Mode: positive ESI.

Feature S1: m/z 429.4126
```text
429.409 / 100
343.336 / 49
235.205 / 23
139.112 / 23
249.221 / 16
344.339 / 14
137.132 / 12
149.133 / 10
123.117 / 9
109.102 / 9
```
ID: Best ion formula, uncertain: C30H53O+. This ion alone may not settle the call. Confidence 0.77. Observed at 16.8 min.
Assigned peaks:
- m/z 109.102 C8H13+
- m/z 137.132 C10H17+
- m/z 139.112 C9H15O+
- m/z 235.205 C16H27O+ loss of C14H26
- m/z 249.221 C17H29O+ loss of C13H24
- m/z 343.336 C25H43+ loss of C5H10O
- m/z 429.409 C30H53O+ precursor

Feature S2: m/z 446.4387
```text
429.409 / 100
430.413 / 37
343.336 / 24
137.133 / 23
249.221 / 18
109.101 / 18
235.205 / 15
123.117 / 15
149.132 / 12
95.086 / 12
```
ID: Ion C30H56NO+, likely [M+NH4]+ of C30H52O; structure open. A better scan would help confirm this. Confidence 0.79. Observed at 16.8 min.
Assigned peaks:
- m/z 95.086 C7H11+
- m/z 109.101 C8H13+
- m/z 137.133 C10H17+
- m/z 235.205 C16H27O+
- m/z 249.221 C17H29O+ loss of C13H27N
- m/z 343.336 C25H43+ loss of C5H13NO
- m/z 429.409 C30H53O+ loss of NH3

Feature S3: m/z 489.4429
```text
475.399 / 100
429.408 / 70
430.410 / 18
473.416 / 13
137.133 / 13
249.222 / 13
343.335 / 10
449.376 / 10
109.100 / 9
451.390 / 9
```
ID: Best ion formula, uncertain: C31H57N2O2+. This ion alone may not settle the call. Much of the strong signal is not assigned to this ion. Observed at 16.8 min.

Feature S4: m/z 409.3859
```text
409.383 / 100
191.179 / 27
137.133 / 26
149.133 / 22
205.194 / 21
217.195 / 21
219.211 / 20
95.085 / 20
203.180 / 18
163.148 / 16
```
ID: Composition C30H49+; not identified further. A better scan would help confirm this. Confidence 0.98. Observed at 16.8 min.
Assigned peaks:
- m/z 95.085 C7H11+
- m/z 137.133 C10H17+
- m/z 205.194 C15H25+
- m/z 217.195 C16H25+ loss of C14H24
- m/z 219.211 C16H27+ loss of C14H22
- m/z 409.383 C30H49+ precursor

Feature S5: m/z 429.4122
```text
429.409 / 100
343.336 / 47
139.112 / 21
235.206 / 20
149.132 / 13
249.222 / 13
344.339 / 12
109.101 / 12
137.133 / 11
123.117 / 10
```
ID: Best ion formula, uncertain: C30H53O+. This ion alone may not settle the call. Confidence 0.68. Observed at 16.9 min.
Assigned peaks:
- m/z 109.101 C8H13+
- m/z 137.133 C10H17+
- m/z 139.112 C9H15O+
- m/z 235.206 C16H27O+ loss of C14H26
- m/z 249.222 C17H29O+ loss of C13H24
- m/z 343.336 C25H43+ loss of C5H10O
- m/z 429.409 C30H53O+ precursor

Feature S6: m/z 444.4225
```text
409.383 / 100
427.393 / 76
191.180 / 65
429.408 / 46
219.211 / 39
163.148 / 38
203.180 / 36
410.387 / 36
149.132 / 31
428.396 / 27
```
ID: Best ion formula, uncertain: C30H54NO+. This ion alone may not settle the call. Confidence 0.82. Observed at 16.9 min.
Assigned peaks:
- m/z 219.211 C16H27+
- m/z 409.383 C30H49+ loss of H2O + NH3
- m/z 427.393 C30H51O+ loss of NH3

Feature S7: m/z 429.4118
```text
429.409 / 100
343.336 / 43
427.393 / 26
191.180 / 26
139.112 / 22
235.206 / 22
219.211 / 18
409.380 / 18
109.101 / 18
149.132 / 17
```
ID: Best ion formula, uncertain: C30H53O+. This ion alone may not settle the call. Confidence 0.77. Observed at 16.9 min.
Assigned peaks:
- m/z 109.101 C8H13+
- m/z 139.112 C9H15O+
- m/z 219.211 C16H27+
- m/z 235.206 C16H27O+ loss of C14H26
- m/z 343.336 C25H43+ loss of C5H10O
- m/z 429.409 C30H53O+ precursor

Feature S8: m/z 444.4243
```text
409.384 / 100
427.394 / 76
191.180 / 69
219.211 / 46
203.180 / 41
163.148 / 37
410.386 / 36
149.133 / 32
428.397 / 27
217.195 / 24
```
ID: Best ion formula, uncertain: C30H54NO+. This ion alone may not settle the call. Confidence 0.75. Observed at 16.9 min.
Assigned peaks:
- m/z 217.195 C16H25+
- m/z 219.211 C16H27+
- m/z 409.384 C30H49+ loss of H2O + NH3
- m/z 427.394 C30H51O+ loss of NH3

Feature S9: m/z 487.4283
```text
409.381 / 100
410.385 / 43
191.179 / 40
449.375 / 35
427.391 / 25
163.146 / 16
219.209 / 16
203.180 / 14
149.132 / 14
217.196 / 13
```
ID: Neutral losses: C6H6 to 409.381. Candidate ion formulas, none certain: C31H55N2O2+, score 0.16. Observed at 16.9 min.

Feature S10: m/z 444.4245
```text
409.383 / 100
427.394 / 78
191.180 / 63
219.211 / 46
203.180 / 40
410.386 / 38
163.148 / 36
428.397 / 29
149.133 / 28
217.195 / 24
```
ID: Best ion formula, uncertain: C30H54NO+. This ion alone may not settle the call. Confidence 0.75. Observed at 16.9 min.
Assigned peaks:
- m/z 217.195 C16H25+
- m/z 219.211 C16H27+
- m/z 409.383 C30H49+ loss of H2O + NH3
- m/z 427.394 C30H51O+ loss of NH3

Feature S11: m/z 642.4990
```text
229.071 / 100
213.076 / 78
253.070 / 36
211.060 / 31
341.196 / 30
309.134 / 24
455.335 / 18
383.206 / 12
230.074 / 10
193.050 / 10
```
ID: Best ion formula, uncertain: C36H68NO8+. A better scan would help confirm this. Confidence 0.65. Observed at 16.9 min.
Assigned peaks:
- m/z 193.050 C10H9O4+
- m/z 211.060 C10H11O5+
- m/z 213.076 C10H13O5+
- m/z 229.071 C10H13O6+
- m/z 253.070 C12H13O6+
- m/z 309.134 C16H21O6+
- m/z 341.196 C18H29O6+
- m/z 455.335 C26H47O6+ loss of C10H21NO2

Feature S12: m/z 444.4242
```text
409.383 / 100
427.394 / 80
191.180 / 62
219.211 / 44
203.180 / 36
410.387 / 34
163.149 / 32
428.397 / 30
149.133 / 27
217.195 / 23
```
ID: Best ion formula, uncertain: C30H54NO+. A better scan would help confirm this. Confidence 0.67. Observed at 16.9 min.
Assigned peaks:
- m/z 217.195 C16H25+
- m/z 219.211 C16H27+
- m/z 409.383 C30H49+ loss of H2O + NH3
- m/z 427.394 C30H51O+ loss of NH3

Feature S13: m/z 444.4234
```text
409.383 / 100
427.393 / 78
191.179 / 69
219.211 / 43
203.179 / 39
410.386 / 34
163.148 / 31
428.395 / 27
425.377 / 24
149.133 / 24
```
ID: Ion C30H54NO+, likely [M+NH4]+ of C30H50O; structure open. A better scan would help confirm this. Confidence 0.76. Observed at 17.0 min.
Assigned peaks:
- m/z 219.211 C16H27+
- m/z 409.383 C30H49+ loss of H2O + NH3
- m/z 427.393 C30H51O+ loss of NH3

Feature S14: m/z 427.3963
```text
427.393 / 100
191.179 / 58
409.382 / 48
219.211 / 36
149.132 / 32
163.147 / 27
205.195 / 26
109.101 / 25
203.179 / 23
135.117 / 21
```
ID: Composition C30H51O+; not identified further. A better scan would help confirm this. Confidence 0.94. Observed at 17.0 min.
Assigned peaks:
- m/z 109.101 C8H13+
- m/z 205.195 C15H25+
- m/z 219.211 C16H27+
- m/z 409.382 C30H49+ loss of H2O
- m/z 427.393 C30H51O+ precursor

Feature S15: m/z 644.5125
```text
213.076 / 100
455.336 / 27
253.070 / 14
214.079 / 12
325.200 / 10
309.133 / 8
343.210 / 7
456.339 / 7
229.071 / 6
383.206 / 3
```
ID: Best ion formula, uncertain: C36H70NO8+. A better scan would help confirm this. Confidence 0.73. Observed at 17.0 min.
Assigned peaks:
- m/z 213.076 C10H13O5+
- m/z 229.071 C10H13O6+
- m/z 253.070 C12H13O6+
- m/z 309.133 C16H21O6+
- m/z 325.200 C18H29O5+
- m/z 343.210 C18H31O6+
- m/z 455.336 C26H47O6+ loss of C10H23NO2

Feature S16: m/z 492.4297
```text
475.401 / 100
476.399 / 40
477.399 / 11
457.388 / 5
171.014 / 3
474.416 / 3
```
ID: Neutral losses: NH3 to 475.401. Candidate ion formulas, none certain: C27H58NO6+, score 0.62. Under C27H58NO6+: fragment formulas: 476.399 C26H54NO6+, 475.401 C27H55O6+, 457.388 C27H53O5+. Observed at 17.0 min.

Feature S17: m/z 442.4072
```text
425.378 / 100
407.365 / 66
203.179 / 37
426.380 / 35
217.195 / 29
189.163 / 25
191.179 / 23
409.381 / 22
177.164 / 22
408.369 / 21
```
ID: Neutral losses: NH3 to 425.378. Candidate ion formulas, none certain: C30H52NO+, score 0.80. If right, neutral C30H51NO, [M+H]+. Under C30H52NO+: fragment formulas: 425.378 C30H49O+, 407.365 C30H47+, 217.195 C16H25+, 189.163 C14H21+, 177.164 C13H21+. Observed at 17.0 min.

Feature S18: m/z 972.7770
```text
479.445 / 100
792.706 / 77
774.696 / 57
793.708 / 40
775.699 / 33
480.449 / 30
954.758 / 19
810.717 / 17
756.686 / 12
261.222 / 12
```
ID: Neutral losses: C6H10O5 to 810.717, C6H12O6 to 792.706. Observed at 17.0 min.

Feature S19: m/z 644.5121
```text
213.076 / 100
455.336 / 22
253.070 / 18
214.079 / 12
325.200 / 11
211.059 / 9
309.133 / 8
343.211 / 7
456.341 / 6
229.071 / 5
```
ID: Ion C36H70NO8+, likely [M+NH4]+ of C36H66O8; structure open. A better scan would help confirm this. Confidence 0.71. Observed at 17.0 min.
Assigned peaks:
- m/z 211.059 C10H11O5+
- m/z 213.076 C10H13O5+
- m/z 229.071 C10H13O6+
- m/z 253.070 C12H13O6+
- m/z 309.133 C16H21O6+
- m/z 325.200 C18H29O5+
- m/z 343.211 C18H31O6+
- m/z 455.336 C26H47O6+ loss of C10H23NO2

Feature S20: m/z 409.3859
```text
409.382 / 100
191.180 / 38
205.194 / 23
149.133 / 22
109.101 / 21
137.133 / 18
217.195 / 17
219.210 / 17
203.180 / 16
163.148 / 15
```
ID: Composition C30H49+; not identified further. A better scan would help confirm this. Confidence 0.95. Observed at 17.0 min.
Assigned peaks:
- m/z 109.101 C8H13+
- m/z 137.133 C10H17+
- m/z 205.194 C15H25+
- m/z 217.195 C16H25+ loss of C14H24
- m/z 219.210 C16H27+ loss of C14H22
- m/z 409.382 C30H49+ precursor

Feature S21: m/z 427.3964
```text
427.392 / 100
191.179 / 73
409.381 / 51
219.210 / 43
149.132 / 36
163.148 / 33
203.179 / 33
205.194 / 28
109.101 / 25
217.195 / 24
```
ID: Composition C30H51O+; not identified further. A better scan would help confirm this. Confidence 0.98. Observed at 17.0 min.
Assigned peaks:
- m/z 109.101 C8H13+
- m/z 205.194 C15H25+
- m/z 217.195 C16H25+
- m/z 219.210 C16H27+
- m/z 409.381 C30H49+ loss of H2O
- m/z 427.392 C30H51O+ precursor

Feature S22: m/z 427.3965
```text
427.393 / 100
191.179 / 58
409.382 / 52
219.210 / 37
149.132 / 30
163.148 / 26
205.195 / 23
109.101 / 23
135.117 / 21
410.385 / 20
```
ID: Composition C30H51O+; not identified further. A better scan would help confirm this. Confidence 0.98. Observed at 17.0 min.
Assigned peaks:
- m/z 109.101 C8H13+
- m/z 205.195 C15H25+
- m/z 219.210 C16H27+
- m/z 409.382 C30H49+ loss of H2O
- m/z 427.393 C30H51O+ precursor

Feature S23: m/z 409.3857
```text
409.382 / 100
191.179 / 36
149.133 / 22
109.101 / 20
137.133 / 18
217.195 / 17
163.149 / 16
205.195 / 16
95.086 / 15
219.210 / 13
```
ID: Composition C30H49+; not identified further. A better scan would help confirm this. Confidence 0.97. Observed at 17.0 min.
Assigned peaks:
- m/z 95.086 C7H11+
- m/z 109.101 C8H13+
- m/z 137.133 C10H17+
- m/z 205.195 C15H25+
- m/z 217.195 C16H25+ loss of C14H24
- m/z 219.210 C16H27+ loss of C14H22
- m/z 409.382 C30H49+ precursor

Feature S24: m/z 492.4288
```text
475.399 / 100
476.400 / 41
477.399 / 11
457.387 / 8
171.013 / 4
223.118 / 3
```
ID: Neutral losses: NH3 to 475.399. Observed at 17.1 min.

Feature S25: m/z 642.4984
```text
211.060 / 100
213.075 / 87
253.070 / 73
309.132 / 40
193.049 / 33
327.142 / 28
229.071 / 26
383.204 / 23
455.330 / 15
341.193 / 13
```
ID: Ion C36H68NO8+, likely [M+NH4]+ of C36H64O8; structure open. Confidence 0.78. Observed at 17.1 min.
Assigned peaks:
- m/z 193.049 C10H9O4+
- m/z 211.060 C10H11O5+
- m/z 213.075 C10H13O5+
- m/z 229.071 C10H13O6+
- m/z 253.070 C12H13O6+
- m/z 309.132 C16H21O6+
- m/z 327.142 C16H23O7+

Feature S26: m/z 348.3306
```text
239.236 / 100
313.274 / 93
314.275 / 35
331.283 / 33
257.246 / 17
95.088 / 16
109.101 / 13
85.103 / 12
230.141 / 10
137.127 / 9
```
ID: Small ions: 85.103 C6H13+. Observed at 17.1 min.

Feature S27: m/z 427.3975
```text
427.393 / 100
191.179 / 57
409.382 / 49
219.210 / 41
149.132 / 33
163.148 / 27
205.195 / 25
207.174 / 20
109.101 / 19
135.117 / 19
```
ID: Ion C30H51O+, likely [M+H]+ of C30H50O; structure open. A better scan would help confirm this. Confidence 0.81. Observed at 17.1 min.
Assigned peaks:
- m/z 109.101 C8H13+
- m/z 205.195 C15H25+
- m/z 207.174 C14H23O+
- m/z 219.210 C16H27+
- m/z 409.382 C30H49+ loss of H2O
- m/z 427.393 C30H51O+ precursor

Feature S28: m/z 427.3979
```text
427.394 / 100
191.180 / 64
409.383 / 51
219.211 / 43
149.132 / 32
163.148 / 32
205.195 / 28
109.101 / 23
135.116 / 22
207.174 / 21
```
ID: Best ion formula, uncertain: C30H51O+. A better scan would help confirm this. Confidence 0.81. Observed at 17.1 min.
Assigned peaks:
- m/z 109.101 C8H13+
- m/z 205.195 C15H25+
- m/z 207.174 C14H23O+
- m/z 219.211 C16H27+
- m/z 409.383 C30H49+ loss of H2O
- m/z 427.394 C30H51O+ precursor

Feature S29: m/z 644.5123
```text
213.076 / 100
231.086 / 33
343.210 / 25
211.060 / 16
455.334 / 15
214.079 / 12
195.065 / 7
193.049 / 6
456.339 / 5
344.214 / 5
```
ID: Ion C36H70NO8+, likely [M+NH4]+ of C36H66O8; structure open. A better scan would help confirm this. Confidence 0.72. Observed at 17.1 min.
Assigned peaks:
- m/z 193.049 C10H9O4+
- m/z 195.065 C10H11O4+
- m/z 211.060 C10H11O5+
- m/z 213.076 C10H13O5+
- m/z 231.086 C10H15O6+
- m/z 343.210 C18H31O6+
- m/z 455.334 C26H47O6+ loss of C10H23NO2

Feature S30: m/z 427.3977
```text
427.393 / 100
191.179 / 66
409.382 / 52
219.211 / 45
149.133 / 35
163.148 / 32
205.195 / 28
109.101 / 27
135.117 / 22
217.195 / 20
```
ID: Ion C30H51O+, likely [M+H]+ of C30H50O; structure open. A better scan would help confirm this. Confidence 0.71. Observed at 17.1 min.
Assigned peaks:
- m/z 109.101 C8H13+
- m/z 205.195 C15H25+
- m/z 217.195 C16H25+
- m/z 219.211 C16H27+
- m/z 409.382 C30H49+ loss of H2O
- m/z 427.393 C30H51O+ precursor

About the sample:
Species: Euphorbia platyclada
Mass spectrometer: Maxis II q-TOF
Preparation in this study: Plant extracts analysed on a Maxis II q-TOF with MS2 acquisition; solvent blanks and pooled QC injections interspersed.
Sample metadata: material: stem
Data set: Various plant parts
MassIVE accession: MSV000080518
